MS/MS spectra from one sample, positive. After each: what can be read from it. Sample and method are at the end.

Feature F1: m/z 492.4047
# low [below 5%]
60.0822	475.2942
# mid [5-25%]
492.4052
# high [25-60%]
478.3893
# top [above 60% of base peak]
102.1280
Best ion formula, uncertain: C30H54NO4+. RT 11.0 min.
Annotated peaks: m/z 102.1280 C6H16N+ | m/z 478.3893 C29H52NO4+ (loss of CH2) | m/z 492.4052 C30H54NO4+ precursor

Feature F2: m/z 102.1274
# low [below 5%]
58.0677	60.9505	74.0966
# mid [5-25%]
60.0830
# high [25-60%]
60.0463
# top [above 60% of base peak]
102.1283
Best ion formula, uncertain: C6H16N+. Possibly formed in the source. RT 11.0 min.

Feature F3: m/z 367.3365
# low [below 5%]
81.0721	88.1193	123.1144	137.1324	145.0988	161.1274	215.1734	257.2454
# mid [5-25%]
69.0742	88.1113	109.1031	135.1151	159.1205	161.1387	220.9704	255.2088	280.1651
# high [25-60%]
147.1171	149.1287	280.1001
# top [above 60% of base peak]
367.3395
Low-mass fragments fit 161.1387 C6H17N4O+, 147.1171 C11H15+, 137.1324 C10H17+, 88.1113 C5H14N+. Formula: undetermined. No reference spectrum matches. RT 11.0 min.

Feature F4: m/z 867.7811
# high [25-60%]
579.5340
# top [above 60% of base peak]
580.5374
Best ion formula, uncertain: C55H104NaO5+. RT 11.0 min.

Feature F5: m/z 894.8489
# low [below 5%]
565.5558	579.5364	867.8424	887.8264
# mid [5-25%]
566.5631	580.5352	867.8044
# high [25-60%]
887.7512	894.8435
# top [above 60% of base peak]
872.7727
Best ion formula, uncertain: C56H112NO6+. Some main peaks are unassigned, so the spectrum may be mixed. RT 11.0 min.

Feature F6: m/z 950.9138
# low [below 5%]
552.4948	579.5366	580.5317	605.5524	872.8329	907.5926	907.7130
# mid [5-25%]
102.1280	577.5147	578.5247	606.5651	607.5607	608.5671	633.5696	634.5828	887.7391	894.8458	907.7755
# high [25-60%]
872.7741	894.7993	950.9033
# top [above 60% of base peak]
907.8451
Best ion formula, uncertain: C60H120NO6+. RT 11.0 min.

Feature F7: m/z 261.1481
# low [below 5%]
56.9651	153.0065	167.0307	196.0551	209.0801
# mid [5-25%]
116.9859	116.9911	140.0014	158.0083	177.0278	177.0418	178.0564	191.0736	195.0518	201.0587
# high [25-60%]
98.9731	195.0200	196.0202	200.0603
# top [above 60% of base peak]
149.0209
The ion is C16H21O3+. This ion alone may not settle the call. Some main peaks are unassigned, so the spectrum may be mixed. RT 11.2 min.

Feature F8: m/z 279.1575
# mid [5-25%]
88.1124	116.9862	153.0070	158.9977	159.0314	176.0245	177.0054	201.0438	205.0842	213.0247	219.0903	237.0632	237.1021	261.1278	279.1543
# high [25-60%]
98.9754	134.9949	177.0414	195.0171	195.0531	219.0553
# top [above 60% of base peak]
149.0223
C16H23O4+; most likely C16H22O4 as [M+H]+. No structure assigned. Some main peaks are unassigned, so the spectrum may be mixed. RT 11.2 min.

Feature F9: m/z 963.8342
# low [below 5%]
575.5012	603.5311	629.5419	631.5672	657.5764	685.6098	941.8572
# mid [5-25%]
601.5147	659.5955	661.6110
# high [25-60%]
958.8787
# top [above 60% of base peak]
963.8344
Best ion formula, uncertain: C61H112NaO6+. RT 11.2 min.

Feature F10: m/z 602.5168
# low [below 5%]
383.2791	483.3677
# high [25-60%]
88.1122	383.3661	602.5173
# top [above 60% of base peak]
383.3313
Low-mass fragments fit 88.1122 C5H14N+. Candidate ion formulas, none certain: C38H68NO4+, score 0.36. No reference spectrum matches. RT 11.2 min.

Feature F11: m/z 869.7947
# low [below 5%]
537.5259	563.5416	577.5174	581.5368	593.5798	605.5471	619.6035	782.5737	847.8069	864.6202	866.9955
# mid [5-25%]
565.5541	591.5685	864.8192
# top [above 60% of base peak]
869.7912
Best ion formula, uncertain: C55H106NaO5+. Class: Glycerolipids. This ion alone may not settle the call. RT 11.3 min.
Annotated peaks: m/z 563.5416 C37H71O3+ | m/z 565.5541 C37H73O3+ | m/z 869.7912 C55H106NaO5+ precursor

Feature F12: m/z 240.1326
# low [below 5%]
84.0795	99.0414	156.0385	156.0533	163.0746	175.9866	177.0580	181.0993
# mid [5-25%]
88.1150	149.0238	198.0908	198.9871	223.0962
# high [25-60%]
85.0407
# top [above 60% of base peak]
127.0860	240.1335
Best ion formula, uncertain: C11H18N3O3+. RT 11.3 min.
Annotated peaks: m/z 84.0795 C5H10N+ | m/z 85.0407 C3H5N2O+ | m/z 127.0860 C6H11N2O+ | m/z 240.1335 C11H18N3O3+ precursor

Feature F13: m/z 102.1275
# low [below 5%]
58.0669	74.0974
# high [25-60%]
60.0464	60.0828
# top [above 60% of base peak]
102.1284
Best ion formula, uncertain: C6H16N+. RT 11.5 min.

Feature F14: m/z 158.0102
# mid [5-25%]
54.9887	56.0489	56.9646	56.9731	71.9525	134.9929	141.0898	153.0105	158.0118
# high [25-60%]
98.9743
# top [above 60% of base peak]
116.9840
Reads as inorganic or metal-containing ion. RT 11.5 min.

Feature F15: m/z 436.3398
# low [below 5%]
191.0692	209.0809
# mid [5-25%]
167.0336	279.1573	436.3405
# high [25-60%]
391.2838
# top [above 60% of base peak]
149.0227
C26H46NO4+; most likely C26H42O4 as [M+NH4]+. No structure assigned. This scan alone may not settle the call. RT 11.5 min.
Annotated peaks: m/z 149.0227 C8H5O3+ | m/z 167.0336 C8H7O4+ | m/z 279.1573 C16H23O4+ | m/z 391.2838 C24H39O4+ (loss of C2H7N) | m/z 436.3405 C26H46NO4+ precursor

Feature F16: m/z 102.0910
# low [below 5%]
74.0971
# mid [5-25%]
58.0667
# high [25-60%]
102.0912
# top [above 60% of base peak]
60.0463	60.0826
Best ion formula, uncertain: C5H12NO+. RT 12.1 min.

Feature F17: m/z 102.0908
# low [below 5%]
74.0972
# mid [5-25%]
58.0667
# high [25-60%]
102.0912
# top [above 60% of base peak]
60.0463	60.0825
Best ion formula, uncertain: C5H12NO+. RT 13.1 min.

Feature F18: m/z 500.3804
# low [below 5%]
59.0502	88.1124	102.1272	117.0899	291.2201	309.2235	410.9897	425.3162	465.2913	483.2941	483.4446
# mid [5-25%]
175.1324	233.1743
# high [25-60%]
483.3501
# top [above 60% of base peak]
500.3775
Tentatively PPG (8), CC(O)COC(C)COC(C)COC(C)COC(C)COC(C)COC(C)COC(C)CO or a related isomer (C24H50O9, [M+NH4]+). Class: Organooxygen compounds. RT 13.1 min.
Structure candidates for C24H50O9 [M+NH4]+, most likely first: PPG (8), CC(O)COC(C)COC(C)COC(C)COC(C)COC(C)COC(C)COC(C)CO 0.10 | CC(O)COC(C)COC(C)COC(C)COCC(C)OCC(C)OCC(C)OCC(C)O 0.07 | OCCCOCCCOCCCOCCCOCCCOCCCOCCCOCCCO 0.06 | none of these 0.77
Annotated peaks: m/z 59.0502 C3H7O+ | m/z 117.0899 C6H13O2+ | m/z 175.1324 C9H19O3+ | m/z 233.1743 C12H25O4+ | m/z 483.3501 C24H51O9+ (loss of NH3) | m/z 500.3775 C24H54NO9+ precursor

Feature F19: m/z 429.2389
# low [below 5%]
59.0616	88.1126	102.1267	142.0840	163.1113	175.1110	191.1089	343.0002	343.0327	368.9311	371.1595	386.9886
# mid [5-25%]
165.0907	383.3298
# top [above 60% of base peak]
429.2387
Low-mass fragments fit 102.1267 C6H16N+, 88.1126 C5H14N+, 59.0616 C2H7N2+. Formula: undetermined. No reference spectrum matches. RT 14.9 min.

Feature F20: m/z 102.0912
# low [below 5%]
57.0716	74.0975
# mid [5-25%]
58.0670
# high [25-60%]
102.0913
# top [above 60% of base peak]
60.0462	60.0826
Best ion formula, uncertain: C5H12NO+. RT 15.5 min.

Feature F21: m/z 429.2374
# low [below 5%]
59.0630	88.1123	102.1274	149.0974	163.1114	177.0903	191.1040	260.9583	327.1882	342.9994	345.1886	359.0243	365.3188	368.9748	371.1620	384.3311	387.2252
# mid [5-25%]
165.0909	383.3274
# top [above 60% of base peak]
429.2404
Losses from the precursor: C2H2O to 387.2252. Low-mass fragments fit 102.1274 C6H16N+, 88.1123 C5H14N+. Formula: undetermined. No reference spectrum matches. RT 15.9 min.

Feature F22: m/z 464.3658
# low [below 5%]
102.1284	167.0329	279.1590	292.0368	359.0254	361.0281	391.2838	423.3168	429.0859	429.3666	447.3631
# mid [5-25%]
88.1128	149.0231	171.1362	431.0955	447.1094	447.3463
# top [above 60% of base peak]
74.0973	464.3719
Low-mass fragments fit 88.1128 C5H14N+, 74.0973 C4H12N+. Formula: undetermined. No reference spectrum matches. RT 17.1 min.

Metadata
Organism or sample type: Mus musculus
Preparation in this study: Plasma from 10-month-old offspring analysed by untargeted QTOF LC-MS; pooled plasma, experiment pool and lipid standard runs included.
Material: plasma
Time: 10 months
Treatment: maternal control diet, no BPA
Dataset: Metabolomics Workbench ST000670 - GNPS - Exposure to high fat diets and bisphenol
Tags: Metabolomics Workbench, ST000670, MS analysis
